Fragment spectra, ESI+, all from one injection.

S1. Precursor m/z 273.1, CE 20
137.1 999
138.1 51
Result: Best ion formula, uncertain: C11H15N2O6+. The selected precursor is its M+2 isotope peak. RT 423 s.

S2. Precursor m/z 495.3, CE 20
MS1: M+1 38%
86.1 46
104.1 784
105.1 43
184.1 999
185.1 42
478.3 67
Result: Best ion formula, uncertain: C25H44NaO8+. The call may need more than this one scan. RT 428 s.

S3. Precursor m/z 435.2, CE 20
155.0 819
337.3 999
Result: Best ion formula, uncertain: C21H40O7P+. This scan alone may not settle the call. RT 433 s.

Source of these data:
Sample origin: Homo sapiens
Instrument: Bruker Impact II QqTOF
Preparation in this study: Serum extracted with methanol and methyl tert-butyl ether, polar phase reconstituted in acetonitrile/water; HILIC (SeQuant ZIC-pHILIC) LC-MS/MS on Bruker Impact II QqTOF, data-dependent acquisition, positive mode.
Method: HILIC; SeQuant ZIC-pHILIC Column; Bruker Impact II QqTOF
Material: serum
Clinical group: compensated NAFLD-related cirrhosis
Run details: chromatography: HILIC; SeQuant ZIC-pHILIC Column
Data set: Cirrhosis-related metabolomics study
Repository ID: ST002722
